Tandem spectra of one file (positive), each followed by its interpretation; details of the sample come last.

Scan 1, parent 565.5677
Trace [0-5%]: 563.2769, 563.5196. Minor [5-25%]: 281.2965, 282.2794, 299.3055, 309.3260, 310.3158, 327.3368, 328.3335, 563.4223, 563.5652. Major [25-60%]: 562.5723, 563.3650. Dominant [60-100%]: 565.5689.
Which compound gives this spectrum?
Ion formula probably C36H73N2O2+. This scan alone may not settle the call. Observed at 8.7 min.

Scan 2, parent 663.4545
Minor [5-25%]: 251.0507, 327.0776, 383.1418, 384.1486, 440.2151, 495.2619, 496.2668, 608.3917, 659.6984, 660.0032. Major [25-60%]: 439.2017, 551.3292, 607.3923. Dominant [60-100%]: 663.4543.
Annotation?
Likely Tris(2,4-di-tert-butylphenyl)phosphate, CC(C)(C)c1ccc(OP(=O)(Oc2ccc(C(C)(C)C)cc2C(C)(C)C)Oc2ccc(C(C)(C)C)cc2C(C)(C)C)c(C(C)(C)C)c1 or a close isomer (C42H63O4P, [M+H]+). Observed at 10.0 min.

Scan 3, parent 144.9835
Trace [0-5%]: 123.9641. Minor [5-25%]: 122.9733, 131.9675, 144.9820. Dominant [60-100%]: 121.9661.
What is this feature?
Ion formula probably C5H2N2NaS+. This scan alone may not settle the call. Some main peaks are unassigned, so the spectrum may be mixed. Observed at 8.7 min.

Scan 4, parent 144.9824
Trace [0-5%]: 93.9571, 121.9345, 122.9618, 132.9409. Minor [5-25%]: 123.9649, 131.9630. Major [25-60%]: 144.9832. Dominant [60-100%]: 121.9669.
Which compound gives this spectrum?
Likely inorganic or metal-containing ion. Estimated probability 0.80. Observed at 9.9 min.

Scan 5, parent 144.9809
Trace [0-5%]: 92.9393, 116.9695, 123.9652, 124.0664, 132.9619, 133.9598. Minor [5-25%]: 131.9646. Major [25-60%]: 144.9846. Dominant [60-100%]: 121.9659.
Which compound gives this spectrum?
Likely inorganic or metal-containing ion. Estimated probability 0.80. Observed at 9.7 min.

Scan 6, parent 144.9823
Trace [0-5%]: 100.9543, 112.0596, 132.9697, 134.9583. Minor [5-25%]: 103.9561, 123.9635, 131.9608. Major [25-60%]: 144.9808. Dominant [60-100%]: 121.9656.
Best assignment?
Likely inorganic or metal-containing ion. Estimated probability 0.80. Observed at 9.8 min.

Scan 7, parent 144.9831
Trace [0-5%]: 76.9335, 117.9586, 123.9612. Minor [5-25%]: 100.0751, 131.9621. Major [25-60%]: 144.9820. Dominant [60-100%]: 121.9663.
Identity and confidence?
Likely inorganic or metal-containing ion. Estimated probability 0.80. Observed at 9.6 min.

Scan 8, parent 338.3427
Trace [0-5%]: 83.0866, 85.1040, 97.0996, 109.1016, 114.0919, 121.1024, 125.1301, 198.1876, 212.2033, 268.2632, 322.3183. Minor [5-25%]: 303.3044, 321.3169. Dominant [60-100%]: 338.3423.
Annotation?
Ion formula probably C22H44NO+. Observed at 8.2 min.

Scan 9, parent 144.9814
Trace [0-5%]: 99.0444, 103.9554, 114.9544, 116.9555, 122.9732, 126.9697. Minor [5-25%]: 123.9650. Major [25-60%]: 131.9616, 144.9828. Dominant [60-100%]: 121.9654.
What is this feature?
Likely inorganic or metal-containing ion. Estimated probability 0.80. Observed at 10.0 min.

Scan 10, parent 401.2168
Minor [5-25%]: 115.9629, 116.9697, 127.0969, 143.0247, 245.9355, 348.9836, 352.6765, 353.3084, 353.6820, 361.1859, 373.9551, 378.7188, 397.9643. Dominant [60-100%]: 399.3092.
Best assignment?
Formula: undetermined. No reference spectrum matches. Observed at 10.0 min.

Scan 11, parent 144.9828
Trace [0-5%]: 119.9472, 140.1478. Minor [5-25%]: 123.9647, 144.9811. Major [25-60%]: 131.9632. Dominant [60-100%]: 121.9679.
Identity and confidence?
Likely inorganic or metal-containing ion. Estimated probability 0.80. Observed at 9.6 min.

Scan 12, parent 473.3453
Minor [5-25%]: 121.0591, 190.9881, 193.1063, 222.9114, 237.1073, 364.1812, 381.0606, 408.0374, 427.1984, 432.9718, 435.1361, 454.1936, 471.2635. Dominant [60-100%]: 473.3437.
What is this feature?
Ion formula probably C24H50NaO7+. This scan alone may not settle the call. Observed at 6.5 min.

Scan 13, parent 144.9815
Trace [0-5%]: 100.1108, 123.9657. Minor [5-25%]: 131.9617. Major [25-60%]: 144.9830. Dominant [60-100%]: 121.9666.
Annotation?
Likely inorganic or metal-containing ion. Estimated probability 0.80. Observed at 9.4 min.

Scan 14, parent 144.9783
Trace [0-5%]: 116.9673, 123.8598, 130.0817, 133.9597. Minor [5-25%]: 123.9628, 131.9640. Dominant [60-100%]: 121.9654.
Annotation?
Likely inorganic or metal-containing ion. This scan alone may not settle the call. Estimated probability 0.72. Observed at 9.7 min.

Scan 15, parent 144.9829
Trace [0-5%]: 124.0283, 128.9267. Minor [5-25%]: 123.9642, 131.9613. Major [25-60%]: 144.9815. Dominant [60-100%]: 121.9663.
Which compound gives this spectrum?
Likely inorganic or metal-containing ion. Estimated probability 0.80. Observed at 9.2 min.

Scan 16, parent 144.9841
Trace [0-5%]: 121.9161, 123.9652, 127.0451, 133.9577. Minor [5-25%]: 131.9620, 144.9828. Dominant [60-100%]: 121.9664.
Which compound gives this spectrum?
Likely inorganic or metal-containing ion. This scan alone may not settle the call. Estimated probability 0.78. Observed at 9.3 min.

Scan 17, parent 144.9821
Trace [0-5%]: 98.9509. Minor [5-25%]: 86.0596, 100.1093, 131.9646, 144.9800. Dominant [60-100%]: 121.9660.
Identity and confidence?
Likely inorganic or metal-containing ion. Estimated probability 0.65. Observed at 8.8 min.

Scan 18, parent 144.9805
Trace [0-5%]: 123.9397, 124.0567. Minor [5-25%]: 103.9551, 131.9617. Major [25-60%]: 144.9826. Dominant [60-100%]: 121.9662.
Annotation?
Likely inorganic or metal-containing ion. Estimated probability 0.80. Observed at 8.9 min.

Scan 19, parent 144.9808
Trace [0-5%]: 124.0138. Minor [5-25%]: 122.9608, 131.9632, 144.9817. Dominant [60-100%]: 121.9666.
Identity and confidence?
Likely inorganic or metal-containing ion. Estimated probability 0.65. Observed at 8.9 min.

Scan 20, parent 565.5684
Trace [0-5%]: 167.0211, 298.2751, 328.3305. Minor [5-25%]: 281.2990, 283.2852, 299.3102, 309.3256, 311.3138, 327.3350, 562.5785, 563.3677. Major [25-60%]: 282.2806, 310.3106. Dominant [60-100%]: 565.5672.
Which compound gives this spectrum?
The ion is C36H73N2O2+. This scan alone may not settle the call. Observed at 8.8 min.

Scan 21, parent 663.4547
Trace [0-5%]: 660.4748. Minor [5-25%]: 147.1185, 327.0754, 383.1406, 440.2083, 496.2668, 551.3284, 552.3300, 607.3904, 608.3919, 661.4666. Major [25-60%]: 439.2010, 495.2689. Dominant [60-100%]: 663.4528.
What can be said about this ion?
[M+H]+ of C42H63O4P, probably Tris(2,4-di-tert-butylphenyl)phosphate, CC(C)(C)c1ccc(OP(=O)(Oc2ccc(C(C)(C)C)cc2C(C)(C)C)Oc2ccc(C(C)(C)C)cc2C(C)(C)C)c(C(C)(C)C)c1. Observed at 10.0 min.

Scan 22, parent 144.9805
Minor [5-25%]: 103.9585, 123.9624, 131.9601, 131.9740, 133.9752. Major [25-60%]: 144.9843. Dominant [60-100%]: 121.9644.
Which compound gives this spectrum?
Likely inorganic or metal-containing ion. Estimated probability 0.80. Observed at 9.0 min.

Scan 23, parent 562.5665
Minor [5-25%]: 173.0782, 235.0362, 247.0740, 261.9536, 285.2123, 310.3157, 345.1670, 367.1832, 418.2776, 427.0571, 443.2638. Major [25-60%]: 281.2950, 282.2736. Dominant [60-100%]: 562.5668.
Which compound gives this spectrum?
Ion formula probably C36H72N3O+. Observed at 7.9 min.

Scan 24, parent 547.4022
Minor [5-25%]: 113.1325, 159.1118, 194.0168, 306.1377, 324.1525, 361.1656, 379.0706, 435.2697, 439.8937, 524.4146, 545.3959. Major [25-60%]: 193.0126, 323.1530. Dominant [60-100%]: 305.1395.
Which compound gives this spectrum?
The ion is C33H55O6+. This scan alone may not settle the call. Observed at 9.6 min.

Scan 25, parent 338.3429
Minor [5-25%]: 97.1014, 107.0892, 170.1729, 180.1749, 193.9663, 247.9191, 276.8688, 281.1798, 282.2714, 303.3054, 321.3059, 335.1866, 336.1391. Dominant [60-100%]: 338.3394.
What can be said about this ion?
The ion is C22H44NO+. This scan alone may not settle the call. Observed at 8.2 min.

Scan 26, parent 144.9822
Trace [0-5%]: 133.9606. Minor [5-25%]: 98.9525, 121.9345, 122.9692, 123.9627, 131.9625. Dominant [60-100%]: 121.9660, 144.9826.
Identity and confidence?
Likely inorganic or metal-containing ion. Estimated probability 0.80. Observed at 9.1 min.

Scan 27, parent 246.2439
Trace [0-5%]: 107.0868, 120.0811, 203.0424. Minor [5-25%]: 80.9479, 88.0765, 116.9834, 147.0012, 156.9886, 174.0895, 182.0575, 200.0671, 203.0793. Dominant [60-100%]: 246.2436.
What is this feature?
Ion formula probably C14H32NO2+. This scan alone may not settle the call. Observed at 4.0 min.

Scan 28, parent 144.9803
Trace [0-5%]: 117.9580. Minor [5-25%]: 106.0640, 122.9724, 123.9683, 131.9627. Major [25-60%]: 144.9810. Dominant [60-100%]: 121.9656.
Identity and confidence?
Likely inorganic or metal-containing ion. Estimated probability 0.80. Observed at 9.1 min.

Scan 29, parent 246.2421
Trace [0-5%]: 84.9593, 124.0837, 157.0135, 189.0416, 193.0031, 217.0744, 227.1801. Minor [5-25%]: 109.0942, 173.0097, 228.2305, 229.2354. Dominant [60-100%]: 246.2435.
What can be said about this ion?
Ion formula probably C14H32NO2+. Observed at 3.9 min.

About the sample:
This injection: a blank or control run
